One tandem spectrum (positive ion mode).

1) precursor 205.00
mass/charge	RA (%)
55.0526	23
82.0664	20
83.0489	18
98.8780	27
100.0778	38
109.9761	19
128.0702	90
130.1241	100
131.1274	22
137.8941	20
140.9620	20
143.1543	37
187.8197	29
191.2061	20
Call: Unassigned. tR 1.2 min. Energy setting: 15.

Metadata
Instrument: Waters SYNAPT G2-S
